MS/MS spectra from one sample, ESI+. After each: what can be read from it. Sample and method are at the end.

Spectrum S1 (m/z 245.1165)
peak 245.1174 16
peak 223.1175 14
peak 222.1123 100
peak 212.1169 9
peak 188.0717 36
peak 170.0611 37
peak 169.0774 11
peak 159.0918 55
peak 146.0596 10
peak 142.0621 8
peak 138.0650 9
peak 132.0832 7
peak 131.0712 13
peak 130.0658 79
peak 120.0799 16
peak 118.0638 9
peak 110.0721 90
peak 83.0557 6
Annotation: No confident formula. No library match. It comes off at 2.2 min.

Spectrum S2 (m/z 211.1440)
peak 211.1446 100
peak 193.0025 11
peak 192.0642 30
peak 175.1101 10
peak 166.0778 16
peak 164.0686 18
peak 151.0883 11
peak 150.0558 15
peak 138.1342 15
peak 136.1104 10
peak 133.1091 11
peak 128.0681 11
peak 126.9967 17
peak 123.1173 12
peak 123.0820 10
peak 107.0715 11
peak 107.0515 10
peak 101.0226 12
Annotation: Best ion formula, uncertain: C11H19N2O2+. It comes off at 2.2 min.

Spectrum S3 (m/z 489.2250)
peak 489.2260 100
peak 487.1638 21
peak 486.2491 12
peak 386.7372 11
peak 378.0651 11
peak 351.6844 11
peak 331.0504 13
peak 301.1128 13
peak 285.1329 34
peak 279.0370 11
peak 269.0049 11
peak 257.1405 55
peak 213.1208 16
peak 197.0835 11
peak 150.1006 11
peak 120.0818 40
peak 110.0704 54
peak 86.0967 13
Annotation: Best ion formula, uncertain: C26H29N6O4+. It comes off at 2.3 min.

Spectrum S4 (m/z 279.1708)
peak 279.1714 55 "C15H23N2O3+ precursor"
peak 233.1655 6 "C14H21N2O+ loss of CH2O2"
peak 223.9726 4
peak 201.0379 3
peak 169.1569 2
peak 168.0671 2
peak 167.0905 4
peak 166.0887 15
peak 161.0586 2
peak 149.0213 2
peak 143.0712 8 "C7H11O3+"
peak 130.0676 3
peak 124.0874 5
peak 121.0749 2
peak 120.0803 48 "C8H10N+"
peak 117.0785 3
peak 87.1007 2
peak 86.0963 100 "C5H12N+"
Annotation: Ion C15H23N2O3+, likely [M+H]+ of C15H22N2O3; structure open. Likely class: Carboxylic acids and derivatives. This scan alone may not settle the call. It comes off at 2.3 min.

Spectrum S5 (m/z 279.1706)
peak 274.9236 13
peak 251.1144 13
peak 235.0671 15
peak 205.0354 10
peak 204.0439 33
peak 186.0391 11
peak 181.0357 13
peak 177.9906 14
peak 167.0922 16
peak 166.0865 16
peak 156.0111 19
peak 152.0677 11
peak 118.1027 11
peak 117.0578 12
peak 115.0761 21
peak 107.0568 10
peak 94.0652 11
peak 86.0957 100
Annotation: Ion C15H23N2O3+, likely [M+H]+ of C15H22N2O3; structure open. It comes off at 2.3 min.

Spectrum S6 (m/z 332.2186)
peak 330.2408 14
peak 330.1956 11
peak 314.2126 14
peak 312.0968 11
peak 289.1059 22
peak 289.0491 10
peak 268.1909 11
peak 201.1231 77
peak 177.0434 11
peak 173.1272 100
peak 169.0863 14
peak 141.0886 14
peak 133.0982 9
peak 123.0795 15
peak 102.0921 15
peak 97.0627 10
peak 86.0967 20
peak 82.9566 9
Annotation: Best ion formula, uncertain: C15H30N3O5+. It comes off at 2.3 min.

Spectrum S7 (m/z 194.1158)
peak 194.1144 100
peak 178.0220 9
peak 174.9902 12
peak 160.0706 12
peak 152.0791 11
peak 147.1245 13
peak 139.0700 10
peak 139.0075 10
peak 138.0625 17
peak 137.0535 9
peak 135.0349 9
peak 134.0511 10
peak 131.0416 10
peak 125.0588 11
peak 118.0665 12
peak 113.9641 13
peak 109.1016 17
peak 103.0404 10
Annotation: Best ion formula, uncertain: C9H17NNaO2+. Another ion of the same compound would help confirm this. It comes off at 2.3 min.

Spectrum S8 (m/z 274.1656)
peak 274.1656 100 "C13H24NO5+ precursor"
peak 256.1553 3 "C13H22NO4+ loss of H2O"
peak 238.1549 1
peak 230.1345 3
peak 229.1694 1
peak 228.1590 6 "C12H22NO3+ loss of CH2O2"
peak 212.1694 1
peak 212.1273 1
peak 210.1537 4
peak 184.1413 1
peak 182.1524 1
peak 164.1192 1
peak 155.1083 1
peak 130.0489 2
peak 114.9633 1
peak 109.0674 1
peak 102.0543 26 "C4H8NO2+"
peak 84.0437 1 "C4H6NO+"
Annotation: Ion C13H24NO5+, likely [M+H]+ of C13H23NO5; structure open. Likely class: Carboxylic acids and derivatives. It comes off at 2.3 min.

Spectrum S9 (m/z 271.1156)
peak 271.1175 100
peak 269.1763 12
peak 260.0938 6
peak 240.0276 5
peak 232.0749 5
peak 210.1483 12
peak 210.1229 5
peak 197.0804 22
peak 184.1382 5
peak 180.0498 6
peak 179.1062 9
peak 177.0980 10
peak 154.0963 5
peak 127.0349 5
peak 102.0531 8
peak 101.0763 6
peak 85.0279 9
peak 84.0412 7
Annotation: Low-mass fragments fit 85.0279 C4H5O2+. No confident formula. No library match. It comes off at 2.3 min.

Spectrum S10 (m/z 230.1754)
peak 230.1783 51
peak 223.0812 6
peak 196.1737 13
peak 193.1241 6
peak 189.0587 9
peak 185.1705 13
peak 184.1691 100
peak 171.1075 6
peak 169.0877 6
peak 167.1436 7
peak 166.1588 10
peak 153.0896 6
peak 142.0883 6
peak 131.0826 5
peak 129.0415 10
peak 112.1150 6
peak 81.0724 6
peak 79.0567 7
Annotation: Neutral losses: CH2O2 to 184.1691. Candidate ion formulas, none certain: C12H24NO3+ (35% of fragment height). If right, neutral C12H23NO3, [M+H]+. Under C12H24NO3+: main product ions: 184.1691 C11H22NO+, 167.1436 C11H19O+, 166.1588 C11H20N+. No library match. It comes off at 2.4 min.

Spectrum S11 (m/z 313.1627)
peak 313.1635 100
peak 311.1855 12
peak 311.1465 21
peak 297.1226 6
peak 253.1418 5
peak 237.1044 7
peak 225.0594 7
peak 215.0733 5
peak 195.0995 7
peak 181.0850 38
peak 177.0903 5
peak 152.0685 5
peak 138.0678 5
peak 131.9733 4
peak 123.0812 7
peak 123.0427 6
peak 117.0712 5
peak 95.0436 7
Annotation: Neutral losses: C2H4O2 to 253.1418. Low-mass fragments fit 123.0812 C8H11O+. No confident formula. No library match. It comes off at 2.4 min.

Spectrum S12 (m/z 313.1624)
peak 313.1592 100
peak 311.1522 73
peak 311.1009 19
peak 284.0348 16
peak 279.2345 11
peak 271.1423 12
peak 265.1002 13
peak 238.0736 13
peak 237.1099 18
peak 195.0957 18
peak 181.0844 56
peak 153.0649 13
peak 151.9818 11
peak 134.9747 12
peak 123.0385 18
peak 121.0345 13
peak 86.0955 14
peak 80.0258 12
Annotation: No confident formula. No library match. It comes off at 2.4 min.

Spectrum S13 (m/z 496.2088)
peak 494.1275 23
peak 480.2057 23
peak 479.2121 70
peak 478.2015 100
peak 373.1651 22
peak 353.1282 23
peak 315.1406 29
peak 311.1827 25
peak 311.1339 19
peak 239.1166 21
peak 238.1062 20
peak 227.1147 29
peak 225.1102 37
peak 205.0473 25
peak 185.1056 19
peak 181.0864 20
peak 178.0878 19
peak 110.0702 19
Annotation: Best ion formula, uncertain: C26H30N3O7+. This scan alone may not settle the call. It comes off at 2.4 min.

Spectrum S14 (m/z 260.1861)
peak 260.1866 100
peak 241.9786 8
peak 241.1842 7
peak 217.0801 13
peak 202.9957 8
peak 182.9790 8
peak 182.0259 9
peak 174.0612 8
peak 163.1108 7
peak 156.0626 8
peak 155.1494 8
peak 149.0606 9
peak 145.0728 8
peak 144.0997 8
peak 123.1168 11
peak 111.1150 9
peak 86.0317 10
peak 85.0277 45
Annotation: Best ion formula, uncertain: C13H26NO4+. It comes off at 2.4 min.

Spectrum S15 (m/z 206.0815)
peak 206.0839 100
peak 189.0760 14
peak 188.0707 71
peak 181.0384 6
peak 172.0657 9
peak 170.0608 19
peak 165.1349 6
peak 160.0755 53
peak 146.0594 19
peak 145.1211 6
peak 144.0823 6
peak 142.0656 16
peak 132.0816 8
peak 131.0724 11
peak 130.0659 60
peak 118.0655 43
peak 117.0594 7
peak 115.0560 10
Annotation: Neutral losses: H2O to 188.0707, 2 H2O to 170.0608, CH2O2 to 160.0755, C2H4O2 to 146.0594. Candidate ion formulas, none certain: C11H12NO3+ (53% of fragment height). If right, neutral C11H11NO3, [M+H]+. Under C11H12NO3+: main product ions: 188.0707 C11H10NO2+, 170.0608 C11H8NO+, 160.0755 C10H10NO+, 146.0594 C9H8NO+, 142.0656 C10H8N+, 132.0816 C9H10N+, 130.0659 C9H8N+, 118.0655 C8H8N+. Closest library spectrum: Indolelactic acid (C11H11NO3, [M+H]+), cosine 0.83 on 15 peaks; too weak to name it. It comes off at 2.5 min.

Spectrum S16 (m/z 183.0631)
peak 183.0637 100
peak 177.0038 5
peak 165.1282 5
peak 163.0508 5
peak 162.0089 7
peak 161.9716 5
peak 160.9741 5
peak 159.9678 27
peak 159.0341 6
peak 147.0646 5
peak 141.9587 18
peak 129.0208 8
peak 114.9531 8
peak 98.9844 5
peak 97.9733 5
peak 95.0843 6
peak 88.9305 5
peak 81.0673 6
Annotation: Reads as inorganic or metal-containing ion. This scan alone may not settle the call. It comes off at 2.5 min.

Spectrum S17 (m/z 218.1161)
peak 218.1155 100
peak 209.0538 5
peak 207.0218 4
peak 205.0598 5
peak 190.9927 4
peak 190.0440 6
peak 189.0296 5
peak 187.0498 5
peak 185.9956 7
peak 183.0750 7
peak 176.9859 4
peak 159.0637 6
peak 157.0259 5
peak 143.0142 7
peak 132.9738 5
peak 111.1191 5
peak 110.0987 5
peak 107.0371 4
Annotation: Best ion formula, uncertain: C11H17NNaO2+. Another ion of the same compound would help confirm this. It comes off at 2.5 min.

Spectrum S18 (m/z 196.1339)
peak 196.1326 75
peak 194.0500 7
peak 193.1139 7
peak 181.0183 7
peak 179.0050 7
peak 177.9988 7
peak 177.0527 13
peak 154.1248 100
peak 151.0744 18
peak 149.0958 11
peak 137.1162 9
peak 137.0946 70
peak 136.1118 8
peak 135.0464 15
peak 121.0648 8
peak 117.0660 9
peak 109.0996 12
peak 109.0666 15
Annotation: Best ion formula, uncertain: C11H18NO2+. Some main peaks are unassigned, so the spectrum may be mixed. It comes off at 2.5 min.

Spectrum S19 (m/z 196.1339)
peak 196.1339 57 "C11H18NO2+ precursor"
peak 177.0549 8
peak 177.0372 8
peak 155.0768 13
peak 154.1234 100 "C9H16NO+ loss of C2H2O"
peak 153.0503 9
peak 138.0592 10
peak 137.0972 39 "C9H13O+ loss of C2H5NO"
peak 125.0232 11
peak 121.0666 9
peak 119.0591 8
peak 113.9601 7
peak 109.0998 15
peak 109.0633 16
peak 107.0853 7 "C8H11+ loss of C3H7NO2"
peak 107.0522 9
peak 105.0674 8
peak 79.0521 8
Annotation: Best ion formula, uncertain: C11H18NO2+. It comes off at 2.5 min.

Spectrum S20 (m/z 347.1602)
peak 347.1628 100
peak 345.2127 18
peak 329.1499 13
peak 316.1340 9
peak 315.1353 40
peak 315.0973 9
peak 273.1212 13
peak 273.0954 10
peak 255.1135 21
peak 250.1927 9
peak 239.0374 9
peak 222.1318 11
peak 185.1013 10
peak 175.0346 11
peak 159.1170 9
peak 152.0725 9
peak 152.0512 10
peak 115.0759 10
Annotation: Neutral losses: H2O to 329.1499. Low-mass fragments fit 159.1170 C12H15+, 115.0759 C6H11O2+. No confident formula. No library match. It comes off at 2.5 min.

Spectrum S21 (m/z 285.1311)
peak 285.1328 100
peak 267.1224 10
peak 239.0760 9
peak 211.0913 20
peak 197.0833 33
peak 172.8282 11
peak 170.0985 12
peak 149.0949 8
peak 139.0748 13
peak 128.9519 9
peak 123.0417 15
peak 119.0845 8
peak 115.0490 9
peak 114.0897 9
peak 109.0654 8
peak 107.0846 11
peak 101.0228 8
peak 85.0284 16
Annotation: Low-mass fragments fit 109.0654 C7H9O+, 101.0228 C4H5O3+, 85.0284 C4H5O2+. No confident formula. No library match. It comes off at 2.5 min.

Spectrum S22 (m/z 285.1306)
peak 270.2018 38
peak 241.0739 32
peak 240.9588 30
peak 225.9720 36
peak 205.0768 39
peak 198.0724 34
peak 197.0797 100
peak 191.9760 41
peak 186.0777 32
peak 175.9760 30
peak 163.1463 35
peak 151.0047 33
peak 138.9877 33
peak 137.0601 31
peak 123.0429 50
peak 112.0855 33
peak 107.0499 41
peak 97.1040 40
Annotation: Low-mass fragments fit 107.0499 C7H7O+. No confident formula. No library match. It comes off at 2.6 min.

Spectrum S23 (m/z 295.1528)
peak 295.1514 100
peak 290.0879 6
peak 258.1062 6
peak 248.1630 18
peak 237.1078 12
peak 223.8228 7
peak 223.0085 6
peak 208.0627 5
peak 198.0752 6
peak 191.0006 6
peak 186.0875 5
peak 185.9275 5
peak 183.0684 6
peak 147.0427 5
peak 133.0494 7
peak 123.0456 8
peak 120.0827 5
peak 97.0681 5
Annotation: No confident formula. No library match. It comes off at 2.6 min.

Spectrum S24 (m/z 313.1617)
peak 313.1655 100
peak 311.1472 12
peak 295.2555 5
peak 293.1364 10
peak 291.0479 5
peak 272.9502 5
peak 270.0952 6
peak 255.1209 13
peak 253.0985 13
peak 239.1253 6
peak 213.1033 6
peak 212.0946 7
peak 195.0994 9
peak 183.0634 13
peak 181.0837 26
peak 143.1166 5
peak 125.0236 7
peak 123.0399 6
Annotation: No confident formula. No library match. It comes off at 2.6 min.

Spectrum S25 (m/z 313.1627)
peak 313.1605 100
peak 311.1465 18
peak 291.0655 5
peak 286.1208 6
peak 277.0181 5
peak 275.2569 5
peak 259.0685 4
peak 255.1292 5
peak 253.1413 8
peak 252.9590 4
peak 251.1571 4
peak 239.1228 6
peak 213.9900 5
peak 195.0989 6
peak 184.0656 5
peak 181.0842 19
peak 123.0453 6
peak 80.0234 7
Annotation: Neutral losses: C2H4O2 to 253.1413. No confident formula. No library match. It comes off at 2.6 min.

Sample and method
Source: Homo sapiens
Acquired on: maXis 4G
Preparation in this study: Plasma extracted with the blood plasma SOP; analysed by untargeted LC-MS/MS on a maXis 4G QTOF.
Material: blood plasma
Clinical group: healthy
Project: Nobel twin study blood plasma
